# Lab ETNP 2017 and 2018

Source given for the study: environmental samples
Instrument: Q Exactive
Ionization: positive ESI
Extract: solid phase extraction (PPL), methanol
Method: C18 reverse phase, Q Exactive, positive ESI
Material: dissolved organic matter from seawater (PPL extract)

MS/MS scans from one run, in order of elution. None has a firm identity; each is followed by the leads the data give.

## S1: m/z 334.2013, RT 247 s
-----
124.0756 [30] (C7H10NO+)
176.1437 [65] (C12H18N+)
190.1586 [13] (C13H20N+)
272.1707 [11]
272.2006 [254] (C18H26NO+ loss of CH2O3)
274.1448 [14] (C16H20NO3+ loss of C3H8O)
289.1543 [39]
291.1704 [43]
298.1466 [14]
316.1210 [32]
316.1577 [70]
316.1902 [59] (C19H26NO3+ loss of H2O)
317.1482 [43]
334.2013 [1000] (precursor)
-----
C19H28NO4+; most likely C19H27NO4 as [M+H]+. No structure assigned.

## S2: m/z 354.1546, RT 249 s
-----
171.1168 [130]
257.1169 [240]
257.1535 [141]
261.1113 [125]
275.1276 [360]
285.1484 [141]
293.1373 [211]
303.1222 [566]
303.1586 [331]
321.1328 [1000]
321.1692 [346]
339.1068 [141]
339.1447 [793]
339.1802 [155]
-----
Ion formula probably C17H24NO7+.

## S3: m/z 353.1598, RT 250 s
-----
99.0441 [289] (C5H7O2+)
203.1065 [258] (C13H15O2+)
221.1177 [220] (C13H17O3+)
229.1219 [303] (C15H17O2+)
243.1381 [249] (C16H19O2+)
253.1227 [220] (C17H17O2+)
271.1331 [386] (C17H19O3+ loss of CH6O4)
289.1440 [342] (C17H21O4+ loss of CH2O2 + H2O)
299.1274 [319] (C18H19O4+ loss of 3 H2O)
317.1387 [694] (C18H21O5+ loss of 2 H2O)
318.1355 [223]
335.1544 [923]
336.1449 [624]
353.1587 [1000] (precursor)
-----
C18H25O7+; most likely C18H24O7 as [M+H]+. No structure assigned.

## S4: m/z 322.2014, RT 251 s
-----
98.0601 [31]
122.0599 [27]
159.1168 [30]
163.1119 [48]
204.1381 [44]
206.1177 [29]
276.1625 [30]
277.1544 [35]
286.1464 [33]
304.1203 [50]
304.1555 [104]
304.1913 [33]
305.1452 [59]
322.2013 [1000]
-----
Ion formula probably C18H28NO4+.

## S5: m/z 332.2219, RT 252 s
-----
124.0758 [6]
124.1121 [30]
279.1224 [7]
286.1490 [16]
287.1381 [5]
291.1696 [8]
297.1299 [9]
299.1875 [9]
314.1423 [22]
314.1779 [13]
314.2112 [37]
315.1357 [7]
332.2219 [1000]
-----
Ion formula probably C20H30NO3+.

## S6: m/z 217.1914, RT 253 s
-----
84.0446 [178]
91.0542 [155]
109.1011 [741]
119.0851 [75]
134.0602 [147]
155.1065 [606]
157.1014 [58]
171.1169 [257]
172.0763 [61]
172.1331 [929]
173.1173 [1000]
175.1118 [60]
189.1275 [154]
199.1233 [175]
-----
The ion at 109.1011 would be the monomer if this is a proton-bound dimer. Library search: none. Formula: undetermined. Precursor loses C2H7N to 172.1331. Fragments with one fitting formula: 172.1331 C9H18NO2+, 109.1011 C8H13+.

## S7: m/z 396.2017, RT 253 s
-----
199.1107 [248]
297.1482 [370] (C19H21O3+ loss of CH9NO4)
315.1217 [419] (C18H19O5+ loss of C2H11NO2)
315.1589 [561] (C19H23O4+ loss of CH7NO3)
333.1343 [425] (C18H21O6+ loss of C2H9NO)
333.1699 [236] (C19H25O5+ loss of CH5NO2)
343.1182 [347]
343.1541 [802] (C20H23O5+ loss of 2 H2O + NH3)
360.1465 [271]
361.1259 [837]
361.1679 [953]
378.1583 [377]
379.1337 [1000]
379.1770 [585]
-----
C20H30NO7+; most likely C20H26O7 as [M+NH4]+. No structure assigned.

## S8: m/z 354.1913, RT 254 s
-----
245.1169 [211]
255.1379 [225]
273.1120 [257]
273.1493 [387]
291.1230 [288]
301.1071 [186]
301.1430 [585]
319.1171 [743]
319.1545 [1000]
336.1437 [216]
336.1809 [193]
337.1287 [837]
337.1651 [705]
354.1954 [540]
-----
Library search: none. Formula: undetermined. Precursor loses NH3 to 337.1651, H2O to 336.1809, H2O + NH3 to 319.1545.

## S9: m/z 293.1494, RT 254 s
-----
124.0758 [133] (C7H10NO+)
159.1170 [75] (C12H15+)
164.1069 [116] (C10H14NO+)
188.0705 [77] (C11H10NO2+)
202.1217 [75]
206.0806 [89] (C11H12NO3+ loss of C4H9NO)
230.1173 [108] (C14H16NO2+ loss of CH5NO2)
232.1334 [99] (C14H18NO2+ loss of CH3NO2)
247.1425 [91]
248.1274 [136] (C14H18NO3+ loss of CH3NO)
275.1374 [259]
275.1737 [126]
276.1224 [423] (C15H18NO4+ loss of NH3)
293.1487 [1000] (precursor)
-----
C15H21N2O4+; most likely C15H20N2O4 as [M+H]+. No structure assigned.
Chance of each structure for C15H20N2O4 [M+H]+: 0.17 Bripiodionen, CC(C)C1OC(=C2C(=O)C(CC(N)=O)N=C2O)C=CC1C; 0.09 Epiderstatin, CC1CC(C)C(O)=NC1=CC(=O)CC1CC(=O)N=C(O)C1; 0.74 not listed

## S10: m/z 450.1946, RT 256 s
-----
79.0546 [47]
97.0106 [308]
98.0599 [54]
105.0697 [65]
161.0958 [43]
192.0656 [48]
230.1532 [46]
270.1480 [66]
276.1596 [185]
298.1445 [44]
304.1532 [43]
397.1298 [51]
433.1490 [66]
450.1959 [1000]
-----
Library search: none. Candidate ion formulas, none certain: C23H32NO6S+ 0.60. Under C23H32NO6S+: assigned ions: 304.1532 C17H22NO4+, 276.1596 C16H22NO3+, 270.1480 C17H20NO2+, 230.1532 C15H20NO+, 192.0656 C10H10NO3+, 161.0958 C11H13O+, 105.0697 C8H9+, 98.0599 C5H8NO+, 97.0106 C5H5S+, 79.0546 C6H7+.

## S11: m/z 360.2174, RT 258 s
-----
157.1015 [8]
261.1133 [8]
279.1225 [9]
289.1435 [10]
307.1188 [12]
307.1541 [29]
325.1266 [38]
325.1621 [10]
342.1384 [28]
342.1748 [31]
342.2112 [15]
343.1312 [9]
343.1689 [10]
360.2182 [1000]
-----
Ion formula probably C21H30NO4+.

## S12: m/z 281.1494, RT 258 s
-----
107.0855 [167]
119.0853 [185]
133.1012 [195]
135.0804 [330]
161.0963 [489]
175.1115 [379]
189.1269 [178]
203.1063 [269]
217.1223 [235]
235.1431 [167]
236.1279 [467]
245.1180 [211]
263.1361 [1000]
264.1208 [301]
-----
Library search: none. Formula: undetermined. Precursor loses CH3NO to 236.1279, CH2O2 to 235.1431. Fragments with one fitting formula: 135.0804 C9H11O+, 133.1012 C10H13+, 119.0853 C9H11+, 107.0855 C8H11+.

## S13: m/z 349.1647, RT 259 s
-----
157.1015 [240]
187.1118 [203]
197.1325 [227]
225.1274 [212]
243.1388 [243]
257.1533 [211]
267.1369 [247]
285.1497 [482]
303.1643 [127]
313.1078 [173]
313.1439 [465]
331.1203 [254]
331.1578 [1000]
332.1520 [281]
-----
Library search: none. Formula: undetermined. Precursor loses 2 H2O to 313.1439, CH2O2 + H2O to 285.1497, C6H10O5 to 187.1118. Fragments with one fitting formula: 157.1015 C12H13+.

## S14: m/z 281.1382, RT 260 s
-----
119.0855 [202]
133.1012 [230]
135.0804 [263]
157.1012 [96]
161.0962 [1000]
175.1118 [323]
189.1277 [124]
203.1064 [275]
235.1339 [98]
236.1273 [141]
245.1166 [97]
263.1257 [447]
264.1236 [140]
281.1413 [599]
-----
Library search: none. Formula: undetermined. Precursor loses C6H10O4 to 135.0804, C6H10O5 to 119.0855. Fragments with one fitting formula: 157.1012 C12H13+, 135.0804 C9H11O+, 133.1012 C10H13+, 119.0855 C9H11+.

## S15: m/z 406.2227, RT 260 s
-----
83.0493 [55] (C5H7O+)
95.0858 [44] (C7H11+)
121.0653 [50] (C8H9O+)
136.0760 [35]
159.8805 [46]
197.1313 [37]
325.1442 [58] (C20H21O4+ loss of C2H11NO2)
343.1575 [69]
362.2331 [938] (C21H32NO4+ loss of CO2)
371.1524 [174]
388.1372 [52]
388.1769 [260]
389.1666 [255]
406.2209 [1000] (precursor)
-----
Ion formula probably C22H32NO6+.

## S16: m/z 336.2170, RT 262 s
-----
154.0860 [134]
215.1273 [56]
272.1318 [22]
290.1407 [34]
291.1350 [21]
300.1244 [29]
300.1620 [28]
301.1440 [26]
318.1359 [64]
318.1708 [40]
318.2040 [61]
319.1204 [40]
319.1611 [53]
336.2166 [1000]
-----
The ion is C19H30NO4+.

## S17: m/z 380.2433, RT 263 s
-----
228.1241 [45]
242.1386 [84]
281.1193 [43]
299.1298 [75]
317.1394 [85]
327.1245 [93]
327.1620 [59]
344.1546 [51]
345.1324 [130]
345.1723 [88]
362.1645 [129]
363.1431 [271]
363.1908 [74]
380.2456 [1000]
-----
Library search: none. Formula: undetermined.

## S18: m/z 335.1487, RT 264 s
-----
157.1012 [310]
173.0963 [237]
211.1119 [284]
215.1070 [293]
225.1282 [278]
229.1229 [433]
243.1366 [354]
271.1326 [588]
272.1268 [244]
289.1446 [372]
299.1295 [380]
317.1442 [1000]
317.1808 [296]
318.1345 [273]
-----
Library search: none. Formula: undetermined. Precursor loses CH2O2 + H2O to 271.1326, C6H10O5 to 173.0963. Fragments with one fitting formula: 157.1012 C12H13+.

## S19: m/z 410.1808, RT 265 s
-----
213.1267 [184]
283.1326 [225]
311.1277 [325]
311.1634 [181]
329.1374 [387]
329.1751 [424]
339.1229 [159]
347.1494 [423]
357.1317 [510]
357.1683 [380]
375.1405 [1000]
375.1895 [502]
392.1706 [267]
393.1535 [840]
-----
The ion is C20H28NO8+.

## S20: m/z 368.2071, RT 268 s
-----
241.1225 [195] (C16H17O2+)
269.1171 [213] (C17H17O3+ loss of C2H13NO3)
287.1275 [414] (C17H19O4+ loss of C2H11NO2)
287.1637 [240] (C18H23O3+ loss of CH7NO3)
297.1481 [161] (C19H21O3+ loss of H9NO3)
305.1384 [324] (C17H21O5+ loss of C2H9NO)
305.1747 [228] (C18H25O4+ loss of CH5NO2)
315.1225 [373]
315.1588 [355] (C19H23O4+ loss of 2 H2O + NH3)
333.1331 [939]
333.1697 [575] (C19H25O5+ loss of H2O + NH3)
351.1441 [1000]
351.1811 [360] (C19H27O6+ loss of NH3)
368.2106 [238] (precursor)
-----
C19H30NO6+; most likely C19H26O6 as [M+NH4]+. No structure assigned.

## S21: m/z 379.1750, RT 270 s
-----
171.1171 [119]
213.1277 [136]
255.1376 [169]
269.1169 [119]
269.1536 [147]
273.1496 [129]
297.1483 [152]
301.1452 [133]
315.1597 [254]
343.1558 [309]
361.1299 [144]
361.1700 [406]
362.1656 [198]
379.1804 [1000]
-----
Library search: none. Formula: undetermined. Precursor loses CH2O2 + H2O to 315.1597. Fragments with one fitting formula: 171.1171 C13H15+.

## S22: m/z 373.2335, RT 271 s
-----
83.0857 [31]
100.0756 [31]
100.1120 [145] (C6H14N+)
111.0441 [71] (C6H7O2+)
128.0706 [109] (C6H10NO2+)
140.0704 [67] (C7H10NO2+)
182.1540 [326] (C11H20NO+)
210.1489 [1000] (C12H20NO2+)
227.1754 [62] (C12H23N2O2+)
228.1594 [252] (C12H22NO3+ (piece *CCCCCCNC(=O)CCCCC(=O)O))
245.1853 [54] (C12H25N2O3+ (piece *NCCCCCCNC(=O)CCCCC(=O)O))
337.2119 [376] (C18H29N2O4+ loss of 2 H2O)
338.1665 [24]
355.2234 [277] (C18H31N2O5+ loss of H2O)
-----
Likely O=C(O)CCCCC(=O)NCCCCCCNC(=O)CCCCC(=O)O (C18H32N2O6, [M+H]+).
Chance of each structure for C18H32N2O6 [M+H]+: 0.75 O=C(O)CCCCC(=O)NCCCCCCNC(=O)CCCCC(=O)O; 0.25 not listed

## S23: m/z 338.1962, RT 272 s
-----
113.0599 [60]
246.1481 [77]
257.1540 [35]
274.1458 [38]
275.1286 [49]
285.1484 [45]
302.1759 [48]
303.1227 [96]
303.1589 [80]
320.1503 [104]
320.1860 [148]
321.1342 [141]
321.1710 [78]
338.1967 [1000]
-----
The ion is C18H28NO5+.

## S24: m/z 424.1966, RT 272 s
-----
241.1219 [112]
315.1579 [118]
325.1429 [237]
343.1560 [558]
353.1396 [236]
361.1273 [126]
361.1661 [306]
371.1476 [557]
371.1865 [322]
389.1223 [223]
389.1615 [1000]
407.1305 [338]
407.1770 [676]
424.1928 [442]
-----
C21H30NO8+; most likely C21H26O8 as [M+NH4]+. No structure assigned.

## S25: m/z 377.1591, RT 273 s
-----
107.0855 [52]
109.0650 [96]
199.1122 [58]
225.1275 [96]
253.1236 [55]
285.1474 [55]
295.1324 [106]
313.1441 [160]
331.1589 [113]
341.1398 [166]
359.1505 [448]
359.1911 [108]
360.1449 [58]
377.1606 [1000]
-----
The ion is C20H25O7+.

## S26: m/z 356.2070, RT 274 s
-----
114.0914 [536]
187.1114 [204] (C13H15O+)
229.1226 [236] (C15H17O2+)
257.1184 [203]
257.1531 [257] (C17H21O2+ loss of CH9NO4)
275.1275 [455] (C16H19O4+ loss of C2H11NO2)
275.1636 [201] (C17H23O3+ loss of CH7NO3)
285.1477 [219] (C18H21O3+ loss of H9NO3)
293.1379 [389] (C16H21O5+ loss of C2H9NO)
303.1222 [516]
303.1583 [679] (C18H23O4+ loss of 2 H2O + NH3)
321.1329 [1000]
321.1695 [417] (C18H25O5+ loss of H2O + NH3)
339.1436 [938]
-----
The ion is C18H30NO6+.

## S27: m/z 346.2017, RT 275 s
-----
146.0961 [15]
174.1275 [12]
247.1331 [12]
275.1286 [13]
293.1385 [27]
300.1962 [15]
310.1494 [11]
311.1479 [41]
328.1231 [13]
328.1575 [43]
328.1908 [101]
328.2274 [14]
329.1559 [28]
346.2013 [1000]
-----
Ion formula probably C20H28NO4+.

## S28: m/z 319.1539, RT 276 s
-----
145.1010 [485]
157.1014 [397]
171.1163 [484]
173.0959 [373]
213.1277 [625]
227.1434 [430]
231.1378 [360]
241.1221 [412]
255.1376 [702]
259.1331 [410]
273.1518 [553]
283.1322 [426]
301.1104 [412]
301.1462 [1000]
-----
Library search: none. Formula: undetermined. Precursor loses 2 H2O to 283.1322, C2H4O2 to 259.1331, CH2O2 + H2O to 255.1376, C6H10O5 to 157.1014. Fragments with one fitting formula: 171.1163 C13H15+, 157.1014 C12H13+, 145.1010 C11H13+.

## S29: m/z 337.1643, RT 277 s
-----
157.1013 [227] (C12H13+)
171.1172 [249] (C13H15+)
185.1323 [286] (C14H17+)
213.1276 [242] (C15H17O+)
217.1223 [265] (C14H17O2+)
231.1377 [264] (C15H19O2+)
255.1376 [322] (C17H19O2+ loss of CH6O4)
259.1325 [263] (C16H19O3+ loss of C2H6O3)
273.1482 [519] (C17H21O3+ loss of CH2O2 + H2O)
291.1611 [226]
301.1430 [533] (C18H21O4+ loss of 2 H2O)
319.1569 [676]
320.1500 [398]
337.1647 [1000] (precursor)
-----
C18H25O6+; most likely C18H24O6 as [M+H]+. No structure assigned.
